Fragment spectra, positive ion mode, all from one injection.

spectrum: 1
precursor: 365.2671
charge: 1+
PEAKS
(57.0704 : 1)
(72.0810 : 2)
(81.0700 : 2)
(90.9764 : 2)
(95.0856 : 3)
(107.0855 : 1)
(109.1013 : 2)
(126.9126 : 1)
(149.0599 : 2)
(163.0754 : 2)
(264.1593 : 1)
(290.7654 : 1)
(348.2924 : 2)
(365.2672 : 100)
Best ion formula, uncertain: C22H37O4+. Estimated probability 0.75. Elutes at 4.6 min.
Candidates for C22H36O4 [M+H]+, with the chance of each: 0.06 COC(=O)C1CCC2C3(C)CCCC(C)(C)C3CCC23C(OC)OCC13 | 0.04 CCCCCC=CCCCCCCCCC(=O)C1=C(O)CCC(O)C1=O | 0.90 none of these
Peak formulas, by exact mass: 57.0704 C4H9+ | 81.0700 C6H9+ | 95.0856 C7H11+ | 107.0855 C8H11+ | 109.1013 C8H13+ | 149.0599 C9H9O2+ | 163.0754 C10H11O2+ | 365.2672 C22H37O4+ (precursor)

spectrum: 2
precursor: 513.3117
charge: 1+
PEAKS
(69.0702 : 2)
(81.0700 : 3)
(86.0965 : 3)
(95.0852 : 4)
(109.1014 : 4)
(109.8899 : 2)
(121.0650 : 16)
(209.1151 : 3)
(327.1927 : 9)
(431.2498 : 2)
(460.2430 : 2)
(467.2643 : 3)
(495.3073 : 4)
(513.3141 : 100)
Low-mass fragments fit 109.1014 C8H13+, 95.0852 C7H11+, 86.0965 C5H12N+, 81.0700 C6H9+, 69.0702 C5H9+. Elutes at 4.6 min.

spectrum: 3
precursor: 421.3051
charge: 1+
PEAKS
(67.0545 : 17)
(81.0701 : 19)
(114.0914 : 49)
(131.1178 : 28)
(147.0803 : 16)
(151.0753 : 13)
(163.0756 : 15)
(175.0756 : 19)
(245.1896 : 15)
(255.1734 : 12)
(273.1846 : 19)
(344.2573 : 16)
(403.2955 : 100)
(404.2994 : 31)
Ion C24H41N2O4+, likely [M+H]+ of C24H40N2O4; structure open. Estimated probability 0.82. Elutes at 4.6 min.
Peak formulas, by exact mass: 67.0545 C5H7+ | 81.0701 C6H9+ | 114.0914 C6H12NO+ | 131.1178 C6H15N2O+ | 147.0803 C10H11O+ | 151.0753 C9H11O2+ | 163.0756 C10H11O2+ | 175.0756 C11H11O2+ | 245.1896 C17H25O+ | 273.1846 C18H25O2+ | 344.2573 C22H34NO2+ (C2H7NO2 lost) | 403.2955 C24H39N2O3+ (H2O lost)

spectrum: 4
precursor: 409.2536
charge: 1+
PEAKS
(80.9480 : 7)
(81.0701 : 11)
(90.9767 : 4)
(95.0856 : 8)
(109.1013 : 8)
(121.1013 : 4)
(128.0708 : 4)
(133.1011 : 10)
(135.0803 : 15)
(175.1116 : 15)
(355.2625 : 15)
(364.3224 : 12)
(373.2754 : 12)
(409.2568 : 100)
Best ion formula, uncertain: C21H38NaO6+. Another ion of the same compound would help confirm this. Estimated probability 0.54. Elutes at 4.6 min.
Peak formulas, by exact mass: 81.0701 C6H9+ | 95.0856 C7H11+ | 109.1013 C8H13+ | 121.1013 C9H13+ | 133.1011 C10H13+ | 135.0803 C9H11O+ | 175.1116 C12H15O+ | 409.2568 C21H38NaO6+ (precursor)

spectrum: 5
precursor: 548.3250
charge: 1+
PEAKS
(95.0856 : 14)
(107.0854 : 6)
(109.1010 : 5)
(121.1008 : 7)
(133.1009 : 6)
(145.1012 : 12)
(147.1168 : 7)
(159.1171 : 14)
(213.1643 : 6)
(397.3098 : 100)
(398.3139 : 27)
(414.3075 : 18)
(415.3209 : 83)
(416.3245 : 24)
Ion C27H50NO8S+, likely [M+NH4]+ of C27H46O8S; structure open. Elutes at 4.6 min.

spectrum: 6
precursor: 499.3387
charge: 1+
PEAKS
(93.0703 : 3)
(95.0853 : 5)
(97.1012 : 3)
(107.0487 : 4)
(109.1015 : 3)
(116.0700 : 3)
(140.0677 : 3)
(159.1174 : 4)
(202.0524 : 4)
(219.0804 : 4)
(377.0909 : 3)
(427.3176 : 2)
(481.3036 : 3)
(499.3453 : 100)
Best ion formula, uncertain: C31H47O5+. A better scan would help confirm this. Estimated probability 0.88. Elutes at 4.6 min.
Candidates, with the chance of each: 0.11 Fusidic acid, CC(=O)OC1CC2(C)C(CC(O)C3C4(C)CCC(O)C(C)C4CCC32C)C1=C(CCC=C(C)C)C(=O)O as [M+H-H2O]+ | 0.07 CC(=O)OC1CC2(C)C(CC=C3C4(C)CCC(O)C(C)C4CCC32C)C1=C(CCC=C(C)C)C(=O)O as [M+H]+ | 0.03 CC(=O)OC1CCC2(C)C(CCC3(C)C4CCC5(C(=O)O)CC(=O)C(C(C)C)=C5C4CCC32)C1(C)C as [M+H]+ | 0.79 none of these
Peak formulas, by exact mass: 93.0703 C7H9+ | 95.0853 C7H11+ | 97.1012 C7H13+ | 107.0487 C7H7O+ | 109.1015 C8H13+ | 159.1174 C12H15+ | 219.0804 C16H11O+ | 427.3176 C28H43O3+ (C3H4O2 lost) | 499.3453 C31H47O5+ (precursor)

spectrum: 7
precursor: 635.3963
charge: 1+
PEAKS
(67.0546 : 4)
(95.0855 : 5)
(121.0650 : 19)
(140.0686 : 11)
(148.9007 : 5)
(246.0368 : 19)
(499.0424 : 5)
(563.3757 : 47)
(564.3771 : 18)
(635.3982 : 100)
Best ion formula, uncertain: C36H57O9+. The selected precursor is its M+2 isotope peak. Elutes at 4.6 min.

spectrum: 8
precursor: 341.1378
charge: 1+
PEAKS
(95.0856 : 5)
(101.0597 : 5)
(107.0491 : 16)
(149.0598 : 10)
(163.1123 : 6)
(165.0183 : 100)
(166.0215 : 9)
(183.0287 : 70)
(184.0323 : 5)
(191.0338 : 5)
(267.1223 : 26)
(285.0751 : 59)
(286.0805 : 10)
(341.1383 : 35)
Likely 6-Prenylnaringenin, CC(C)=CCc1c(O)cc2c(c1O)C(=O)CC(c1ccc(O)cc1)O2 or a close isomer (C20H20O5, [M+H]+). Estimated probability 0.88. Elutes at 4.6 min.
Candidates for C20H20O5 [M+H]+, with the chance of each: 0.30 8-Prenylnaringenin, CC(C)=CCc1c(O)cc(O)c2c1OC(c1ccc(O)cc1)CC2=O | 0.21 6-Prenylnaringenin, CC(C)=CCc1c(O)cc2c(c1O)C(=O)CC(c1ccc(O)cc1)O2 | 0.49 none of these
Peak formulas, by exact mass: 95.0856 C7H11+ | 101.0597 C5H9O2+ | 107.0491 C7H7O+ | 149.0598 C9H9O2+ | 163.1123 C11H15O+ | 165.0183 C8H5O4+ | 183.0287 C8H7O5+ | 191.0338 C10H7O4+ | 285.0751 C16H13O5+ (C4H8 lost) | 341.1383 C20H21O5+ (precursor)

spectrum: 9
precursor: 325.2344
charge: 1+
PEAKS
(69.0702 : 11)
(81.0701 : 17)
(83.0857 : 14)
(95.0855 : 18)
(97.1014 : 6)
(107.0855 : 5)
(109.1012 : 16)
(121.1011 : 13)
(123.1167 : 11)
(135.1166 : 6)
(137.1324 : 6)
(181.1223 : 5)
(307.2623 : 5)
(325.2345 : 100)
Best ion formula, uncertain: C17H34NaO4+. Estimated probability 0.76. Elutes at 4.6 min.
Peak formulas, by exact mass: 69.0702 C5H9+ | 81.0701 C6H9+ | 83.0857 C6H11+ | 95.0855 C7H11+ | 97.1014 C7H13+ | 107.0855 C8H11+ | 109.1012 C8H13+ | 121.1011 C9H13+ | 123.1167 C9H15+ | 135.1166 C10H15+ | 137.1324 C10H17+ | 325.2345 C17H34NaO4+ (precursor)

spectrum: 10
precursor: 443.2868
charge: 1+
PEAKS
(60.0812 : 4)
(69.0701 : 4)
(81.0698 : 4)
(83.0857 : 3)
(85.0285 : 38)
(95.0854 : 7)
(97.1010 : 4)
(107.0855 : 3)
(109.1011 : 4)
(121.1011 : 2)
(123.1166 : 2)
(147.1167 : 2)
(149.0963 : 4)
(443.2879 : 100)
Ion C24H40N2NaO4+, likely [M+Na]+ of C24H40N2O4; structure open. Another ion of the same compound would help confirm this. Estimated probability 0.74. Elutes at 4.6 min.
Peak formulas, by exact mass: 60.0812 C3H10N+ | 69.0701 C5H9+ | 81.0698 C6H9+ | 83.0857 C6H11+ | 85.0285 C4H5O2+ | 95.0854 C7H11+ | 97.1010 C7H13+ | 107.0855 C8H11+ | 109.1011 C8H13+ | 121.1011 C9H13+ | 123.1166 C9H15+ | 147.1167 C11H15+ | 149.0963 C10H13O+ | 443.2879 C24H40N2NaO4+ (precursor)

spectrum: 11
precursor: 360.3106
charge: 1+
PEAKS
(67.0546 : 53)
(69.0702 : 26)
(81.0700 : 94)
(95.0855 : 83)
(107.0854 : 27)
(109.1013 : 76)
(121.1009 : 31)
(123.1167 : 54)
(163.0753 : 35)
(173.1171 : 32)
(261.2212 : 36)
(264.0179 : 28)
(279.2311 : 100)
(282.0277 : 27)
Ion C20H42NO4+, likely [M+NH4]+ of C20H38O4; structure open. Estimated probability 0.87. Elutes at 4.6 min.
Peak formulas, by exact mass: 67.0546 C5H7+ | 69.0702 C5H9+ | 81.0700 C6H9+ | 95.0855 C7H11+ | 107.0854 C8H11+ | 109.1013 C8H13+ | 121.1009 C9H13+ | 123.1167 C9H15+ | 173.1171 C9H17O3+ | 261.2212 C18H29O+ (C2H13NO3 lost) | 279.2311 C18H31O2+ (C2H11NO2 lost)

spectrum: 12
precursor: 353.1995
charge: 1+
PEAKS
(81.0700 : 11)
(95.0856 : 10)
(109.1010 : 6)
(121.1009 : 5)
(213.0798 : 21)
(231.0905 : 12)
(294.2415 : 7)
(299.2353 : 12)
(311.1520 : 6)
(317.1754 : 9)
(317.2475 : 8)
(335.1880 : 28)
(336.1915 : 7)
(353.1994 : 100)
Losses from the precursor: H2O to 335.1880, C3H6 to 311.1520. Low-mass fragments fit 121.1009 C9H13+, 109.1010 C8H13+, 95.0856 C7H11+, 81.0700 C6H9+. Elutes at 4.6 min.

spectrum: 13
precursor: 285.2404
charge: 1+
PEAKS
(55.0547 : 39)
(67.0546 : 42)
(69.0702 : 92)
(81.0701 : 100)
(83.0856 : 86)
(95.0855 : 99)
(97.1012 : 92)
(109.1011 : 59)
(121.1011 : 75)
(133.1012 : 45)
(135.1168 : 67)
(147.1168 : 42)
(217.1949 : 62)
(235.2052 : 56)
The ion is C17H33O3+. Estimated probability 1.00. Elutes at 4.7 min.
Peak formulas, by exact mass: 55.0547 C4H7+ | 67.0546 C5H7+ | 69.0702 C5H9+ | 81.0701 C6H9+ | 83.0856 C6H11+ | 95.0855 C7H11+ | 97.1012 C7H13+ | 109.1011 C8H13+ | 121.1011 C9H13+ | 133.1012 C10H13+ | 135.1168 C10H15+ | 147.1168 C11H15+ | 217.1949 C16H25+ (CH8O3 lost) | 235.2052 C16H27O+ (CH6O2 lost)

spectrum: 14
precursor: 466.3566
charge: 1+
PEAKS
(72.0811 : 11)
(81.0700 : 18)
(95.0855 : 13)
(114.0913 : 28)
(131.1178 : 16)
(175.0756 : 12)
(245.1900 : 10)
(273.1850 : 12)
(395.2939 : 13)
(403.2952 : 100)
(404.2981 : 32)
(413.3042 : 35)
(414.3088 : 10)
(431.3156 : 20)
Low-mass fragments fit 95.0855 C7H11+, 81.0700 C6H9+, 72.0811 C4H10N+. Elutes at 4.7 min.

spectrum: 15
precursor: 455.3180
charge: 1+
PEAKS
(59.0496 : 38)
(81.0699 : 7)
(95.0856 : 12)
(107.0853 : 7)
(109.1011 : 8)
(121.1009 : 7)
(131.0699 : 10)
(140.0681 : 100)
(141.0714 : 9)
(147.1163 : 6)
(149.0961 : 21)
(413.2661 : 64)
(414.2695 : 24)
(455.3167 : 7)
The ion is C29H43O4+. A better scan would help confirm this. Estimated probability 0.90. Elutes at 4.7 min.
Peak formulas, by exact mass: 59.0496 C3H7O+ | 81.0699 C6H9+ | 95.0856 C7H11+ | 107.0853 C8H11+ | 109.1011 C8H13+ | 121.1009 C9H13+ | 131.0699 C6H11O3+ | 147.1163 C11H15+ | 149.0961 C10H13O+ | 413.2661 C26H37O4+ (C3H6 lost) | 455.3167 C29H43O4+ (precursor)

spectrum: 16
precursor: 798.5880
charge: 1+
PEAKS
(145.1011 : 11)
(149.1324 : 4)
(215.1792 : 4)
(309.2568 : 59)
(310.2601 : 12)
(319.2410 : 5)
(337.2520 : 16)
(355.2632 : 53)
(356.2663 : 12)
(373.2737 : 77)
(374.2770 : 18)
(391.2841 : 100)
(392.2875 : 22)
Likely 12-Ketolithocholic acid, CC(CCC(=O)O)C1CCC2C3CCC4CC(O)CCC4(C)C3CC(=O)C12C or a close isomer (C24H38O4, [2M+NH4]+). Another ion of the same compound would help confirm this. Estimated probability 0.77. Elutes at 4.7 min.
Peak formulas, by exact mass: 145.1011 C11H13+ | 149.1324 C11H17+ | 215.1792 C16H23+ | 309.2568 C23H33+ | 319.2410 C24H31+ | 337.2520 C24H33O+ | 355.2632 C24H35O2+ | 373.2737 C24H37O3+ | 391.2841 C24H39O4+

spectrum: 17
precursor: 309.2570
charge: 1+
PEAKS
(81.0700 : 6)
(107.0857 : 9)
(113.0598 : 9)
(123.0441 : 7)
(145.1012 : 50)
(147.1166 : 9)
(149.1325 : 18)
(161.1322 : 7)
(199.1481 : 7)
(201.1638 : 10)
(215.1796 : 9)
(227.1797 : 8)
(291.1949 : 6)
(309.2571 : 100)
Best ion formula, uncertain: C23H33+. Estimated probability 0.58. Elutes at 4.7 min.
Peak formulas, by exact mass: 81.0700 C6H9+ | 107.0857 C8H11+ | 145.1012 C11H13+ | 147.1166 C11H15+ | 149.1325 C11H17+ | 161.1322 C12H17+ | 199.1481 C15H19+ | 201.1638 C15H21+ | 215.1796 C16H23+ (C7H10 lost) | 227.1797 C17H23+ (C6H10 lost) | 309.2571 C23H33+ (precursor)

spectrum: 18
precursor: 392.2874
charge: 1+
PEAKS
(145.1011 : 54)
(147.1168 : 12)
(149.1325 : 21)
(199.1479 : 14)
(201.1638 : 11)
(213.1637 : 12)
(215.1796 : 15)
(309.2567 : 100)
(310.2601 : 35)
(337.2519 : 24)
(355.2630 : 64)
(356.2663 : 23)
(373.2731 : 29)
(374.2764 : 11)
Likely 12-Ketolithocholic acid, CC(CCC(=O)O)C1CCC2C3CCC4CC(O)CCC4(C)C3CC(=O)C12C or a close isomer (C24H38O4, [M+H]+). The selected precursor is its M+1 isotope peak. Estimated probability 0.78. Elutes at 4.8 min.

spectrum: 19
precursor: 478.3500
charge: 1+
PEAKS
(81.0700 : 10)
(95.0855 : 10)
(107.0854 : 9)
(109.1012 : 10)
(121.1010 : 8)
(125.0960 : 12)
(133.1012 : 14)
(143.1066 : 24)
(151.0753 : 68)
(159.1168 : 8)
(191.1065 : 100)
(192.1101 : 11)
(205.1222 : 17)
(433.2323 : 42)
Ion C28H48NO5+, likely [M+NH4]+ of C28H44O5; structure open. A better scan would help confirm this. Estimated probability 0.88. Elutes at 4.8 min.
Peak formulas, by exact mass: 81.0700 C6H9+ | 95.0855 C7H11+ | 107.0854 C8H11+ | 109.1012 C8H13+ | 121.1010 C9H13+ | 125.0960 C8H13O+ | 133.1012 C10H13+ | 143.1066 C8H15O2+ | 151.0753 C9H11O2+ | 159.1168 C12H15+ | 191.1065 C12H15O2+ | 205.1222 C13H17O2+

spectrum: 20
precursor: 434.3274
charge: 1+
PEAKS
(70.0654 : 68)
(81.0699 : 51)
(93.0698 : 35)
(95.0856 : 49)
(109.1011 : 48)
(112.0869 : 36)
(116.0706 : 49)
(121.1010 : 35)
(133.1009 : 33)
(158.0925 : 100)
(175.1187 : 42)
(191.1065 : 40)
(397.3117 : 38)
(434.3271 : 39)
The ion is C26H44NO4+. A better scan would help confirm this. Estimated probability 0.98. Elutes at 4.8 min.
Peak formulas, by exact mass: 81.0699 C6H9+ | 93.0698 C7H9+ | 95.0856 C7H11+ | 109.1011 C8H13+ | 121.1010 C9H13+ | 133.1009 C10H13+ | 191.1065 C12H15O2+ | 434.3271 C26H44NO4+ (precursor)

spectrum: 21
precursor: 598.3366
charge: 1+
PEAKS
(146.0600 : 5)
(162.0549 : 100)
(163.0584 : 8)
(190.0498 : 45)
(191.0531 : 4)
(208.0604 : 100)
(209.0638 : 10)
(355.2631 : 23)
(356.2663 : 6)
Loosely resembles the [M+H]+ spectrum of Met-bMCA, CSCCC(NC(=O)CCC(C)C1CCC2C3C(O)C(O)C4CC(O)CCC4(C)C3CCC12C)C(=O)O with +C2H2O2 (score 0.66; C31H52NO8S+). Elutes at 4.8 min.

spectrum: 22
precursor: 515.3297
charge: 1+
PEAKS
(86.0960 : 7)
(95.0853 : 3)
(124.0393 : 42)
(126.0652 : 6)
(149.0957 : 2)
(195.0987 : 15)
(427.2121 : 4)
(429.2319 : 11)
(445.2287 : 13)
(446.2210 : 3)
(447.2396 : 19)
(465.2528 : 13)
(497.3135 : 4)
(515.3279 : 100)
Low-mass fragments fit 95.0853 C7H11+, 86.0960 C5H12N+. Elutes at 4.8 min.

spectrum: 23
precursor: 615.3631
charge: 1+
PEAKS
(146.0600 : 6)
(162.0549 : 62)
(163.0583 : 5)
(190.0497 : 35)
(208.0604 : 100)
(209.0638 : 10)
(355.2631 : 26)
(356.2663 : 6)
Best ion formula, uncertain: C34H51N2O8+. Likely class: Steroids and steroid derivatives. Estimated probability 0.65. Elutes at 4.8 min.
Peak formulas, by exact mass: 146.0600 C9H8NO+ | 162.0549 C9H8NO2+ | 190.0497 C10H8NO3+ | 208.0604 C10H10NO4+ | 355.2631 C24H35O2+

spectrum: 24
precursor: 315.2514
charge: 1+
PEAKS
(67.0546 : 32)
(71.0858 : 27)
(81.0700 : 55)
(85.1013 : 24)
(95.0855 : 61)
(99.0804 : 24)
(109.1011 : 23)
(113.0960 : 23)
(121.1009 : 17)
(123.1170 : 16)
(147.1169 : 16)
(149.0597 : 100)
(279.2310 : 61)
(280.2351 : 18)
Ion C18H35O4+, likely [M+H]+ of C18H34O4; structure open. Likely class: Fatty Acyls. Estimated probability 0.75. Elutes at 4.8 min.
Peak formulas, by exact mass: 67.0546 C5H7+ | 71.0858 C5H11+ | 81.0700 C6H9+ | 85.1013 C6H13+ | 95.0855 C7H11+ | 99.0804 C6H11O+ | 109.1011 C8H13+ | 113.0960 C7H13O+ | 121.1009 C9H13+ | 123.1170 C9H15+ | 147.1169 C11H15+ | 279.2310 C18H31O2+ (2 H2O lost)

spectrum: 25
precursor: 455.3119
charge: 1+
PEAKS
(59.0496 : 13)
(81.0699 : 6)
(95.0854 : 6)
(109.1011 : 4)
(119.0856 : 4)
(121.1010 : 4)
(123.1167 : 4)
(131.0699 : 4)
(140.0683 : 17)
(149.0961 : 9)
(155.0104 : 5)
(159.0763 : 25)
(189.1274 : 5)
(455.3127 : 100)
Best ion formula, uncertain: C29H43O4+. A better scan would help confirm this. Estimated probability 0.68. Elutes at 4.9 min.
Peak formulas, by exact mass: 59.0496 C3H7O+ | 81.0699 C6H9+ | 95.0854 C7H11+ | 109.1011 C8H13+ | 119.0856 C9H11+ | 121.1010 C9H13+ | 123.1167 C9H15+ | 131.0699 C6H11O3+ | 149.0961 C10H13O+ | 189.1274 C13H17O+ | 455.3127 C29H43O4+ (precursor)

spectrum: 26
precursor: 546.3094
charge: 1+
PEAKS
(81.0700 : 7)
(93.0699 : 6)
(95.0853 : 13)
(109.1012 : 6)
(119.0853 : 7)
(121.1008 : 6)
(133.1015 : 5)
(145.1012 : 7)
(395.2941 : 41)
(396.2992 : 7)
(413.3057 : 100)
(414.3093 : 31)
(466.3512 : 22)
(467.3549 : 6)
Best ion formula, uncertain: C27H48NO8S+. A better scan would help confirm this. Estimated probability 0.66. Elutes at 4.9 min.
Peak formulas, by exact mass: 81.0700 C6H9+ | 93.0699 C7H9+ | 95.0853 C7H11+ | 109.1012 C8H13+ | 119.0853 C9H11+ | 121.1008 C9H13+ | 133.1015 C10H13+ | 145.1012 C11H13+ | 413.3057 C24H45O3S+ | 466.3512 C27H48NO5+ (SO3 lost)

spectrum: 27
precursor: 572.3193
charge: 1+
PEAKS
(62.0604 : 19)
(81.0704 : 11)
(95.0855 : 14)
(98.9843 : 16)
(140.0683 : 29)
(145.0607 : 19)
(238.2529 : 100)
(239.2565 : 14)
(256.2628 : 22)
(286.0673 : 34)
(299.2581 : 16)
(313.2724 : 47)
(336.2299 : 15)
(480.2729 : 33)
Low-mass fragments fit 95.0855 C7H11+, 81.0704 C6H9+, 62.0604 C2H8NO+. Elutes at 4.9 min.

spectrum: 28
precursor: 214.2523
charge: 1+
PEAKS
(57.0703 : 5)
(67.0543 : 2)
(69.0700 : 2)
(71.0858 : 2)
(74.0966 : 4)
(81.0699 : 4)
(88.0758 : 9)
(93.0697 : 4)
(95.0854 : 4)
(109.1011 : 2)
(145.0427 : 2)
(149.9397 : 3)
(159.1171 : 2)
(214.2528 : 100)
Ion C14H32N+, likely [M+H]+ of C14H31N; structure open. Elutes at 4.9 min.

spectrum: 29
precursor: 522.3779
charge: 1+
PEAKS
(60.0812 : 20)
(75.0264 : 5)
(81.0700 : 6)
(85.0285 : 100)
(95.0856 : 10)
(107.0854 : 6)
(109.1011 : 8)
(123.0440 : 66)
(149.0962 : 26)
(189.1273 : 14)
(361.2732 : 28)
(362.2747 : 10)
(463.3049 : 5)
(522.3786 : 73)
Ion C30H52NO6+, likely [M+H]+ of C30H51NO6; structure open. Likely class: Fatty Acyls. Estimated probability 0.83. Elutes at 4.9 min.
Candidates for C30H51NO6 [M+H]+, with the chance of each: 0.13 C[N+](C)(C)CC(CC(=O)[O-])OC(=O)CCCCCCCCCCCCCCCCc1cc(O)cc(O)c1 (in silico) | 0.04 CC(CCCCCCCCCCCCCCc1cc(O)cc(O)c1)C(=O)OC(CC(=O)[O-])C[N+](C)(C)C (in silico) | 0.83 none of these
Peak formulas, by exact mass: 60.0812 C3H10N+ | 81.0700 C6H9+ | 85.0285 C4H5O2+ | 95.0856 C7H11+ | 107.0854 C8H11+ | 109.1011 C8H13+ | 123.0440 C7H7O2+ | 149.0962 C10H13O+ | 189.1273 C13H17O+ | 361.2732 C23H37O3+ | 463.3049 C27H43O6+ (C3H9N lost) | 522.3786 C30H52NO6+ (precursor)

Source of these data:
Source: Mus musculus
MS platform: Q Exactive
Preparation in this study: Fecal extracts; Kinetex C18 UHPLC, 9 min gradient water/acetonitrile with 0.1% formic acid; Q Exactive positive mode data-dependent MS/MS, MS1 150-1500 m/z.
Strain: C57BL/6N
Material: feces
Method: C18 UHPLC, Q Exactive, positive mode
Dataset: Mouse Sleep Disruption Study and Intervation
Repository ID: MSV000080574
